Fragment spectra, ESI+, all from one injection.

{"title": "F1", "precursor_mz": 337.2367, "peaks": [[95.085,118,"C7H11+"],[121.064,72,"C8H9O+"],[126.104,138],[133.107,82],[148.083,99],[192.887,92],[195.140,85],[199.133,76,"C11H19O3+"],[223.139,181],[245.189,168,"C17H25O+ (C3H8O3 lost)"],[291.195,999,"C18H27O3+ (C2H6O lost)"],[292.201,168],[319.230,141],[320.237,76]]}
Interpretation: Tentative composition C20H33O4+. RT 8.4 min.

{"title": "F2", "precursor_mz": 349.2747, "peaks": [[105.036,21],[123.083,37],[135.082,18],[141.164,28,"C10H21+"],[179.142,228,"C12H19O+"],[180.145,95],[251.171,22],[269.043,23],[278.090,22],[279.855,20],[293.221,26],[300.091,20],[338.975,23],[349.274,999,"precursor"]]}
Interpretation: Likely formula C22H36O3 ([M+H]+, ion C22H37O3+). A better scan would help confirm this. RT 8.3 min.
Possible structures for C22H36O3 [M+H]+ (probability): 12,15-Epoxy-13,14-dimethyleicosa-10,12,14-trienoic acid, CCCCCc1oc(C=CCCCCCCCCC(=O)O)c(C)c1C (0.45); 10-(4-octylfuran-3-yl)dec-8-enoic acid, CCCCCCCCc1cocc1CC=CCCCCCCC(=O)O (0.04); something else (0.51)

{"title": "F3", "precursor_mz": 337.2381, "peaks": [[79.054,66,"C6H7+"],[91.061,91],[107.080,88],[131.087,71],[133.101,71,"C10H13+"],[175.110,143,"C12H15O+"],[217.142,83,"C11H21O4+"],[252.950,77],[273.192,77],[279.071,88],[291.196,999,"C18H27O3+ (C2H6O lost)"],[292.205,185],[309.055,154],[319.225,243,"C20H31O3+ (H2O lost)"]]}
Interpretation: Likely formula C20H32O4 ([M+H]+, ion C20H33O4+). RT 8.3 min.

{"title": "F4", "precursor_mz": 349.2743, "peaks": [[109.066,51],[119.084,57,"C9H11+"],[123.081,95,"C8H11O+"],[137.098,62],[138.108,51],[145.112,55],[177.121,49],[179.145,172],[187.148,53,"C14H19+"],[205.141,62],[240.925,53],[275.274,49,"C20H35+ (C2H2O3 lost)"],[293.213,427,"C18H29O3+ (C4H8 lost)"],[349.275,999,"precursor"]]}
Interpretation: Tentative composition C22H37O3+. A better scan would help confirm this. RT 8.4 min.

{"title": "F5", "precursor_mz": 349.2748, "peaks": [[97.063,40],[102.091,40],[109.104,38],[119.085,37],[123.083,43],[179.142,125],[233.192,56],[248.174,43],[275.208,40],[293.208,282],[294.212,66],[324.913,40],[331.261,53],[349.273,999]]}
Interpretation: The ion is C22H37O3+. A better scan would help confirm this. RT 8.3 min.

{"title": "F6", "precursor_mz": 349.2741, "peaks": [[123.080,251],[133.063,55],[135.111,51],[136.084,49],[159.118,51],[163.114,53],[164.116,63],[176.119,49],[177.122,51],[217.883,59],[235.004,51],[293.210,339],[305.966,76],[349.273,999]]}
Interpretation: The ion is C22H37O3+. A better scan would help confirm this. RT 8.4 min.

{"title": "F7", "precursor_mz": 349.2740, "peaks": [[79.056,11],[94.072,14],[95.088,13],[110.069,11],[118.000,15],[120.081,20],[176.153,13],[179.142,242,"C12H19O+"],[180.146,31],[238.075,17],[293.211,25,"C18H29O3+ (C4H8 lost)"],[340.979,13],[347.257,16],[349.274,999,"precursor"]]}
Interpretation: Tentative composition C22H37O3+. RT 8.3 min.
Possible structures for C22H36O3 [M+H]+ (probability): 12,15-Epoxy-13,14-dimethyleicosa-10,12,14-trienoic acid, CCCCCc1oc(C=CCCCCCCCCC(=O)O)c(C)c1C (0.08); CCCC=Cc1oc(CCCCCCCCCCC(=O)O)c(C)c1C (0.06); CCCCCC1CCC(C=O)(CC=C(C)CCC=C(C)C)C(O)C1=O (0.04); something else (0.82)

{"title": "F8", "precursor_mz": 349.2743, "peaks": [[121.102,13,"C9H13+"],[123.080,31,"C8H11O+"],[170.990,13],[175.166,12],[179.142,269,"C12H19O+"],[208.997,15],[249.189,16],[304.181,13],[315.169,14],[332.025,14],[332.294,15],[336.258,15],[347.275,13],[349.273,999,"precursor"]]}
Interpretation: Tentative composition C22H37O3+. RT 8.3 min.

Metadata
Organism: Citrus sinensis
Acquired on: maXis 4G
This injection: material: leaf; extract: ethanol (100%)
Project: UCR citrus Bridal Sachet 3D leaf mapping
Keywords: citrus, orange, HLB, greening, leaf
MassIVE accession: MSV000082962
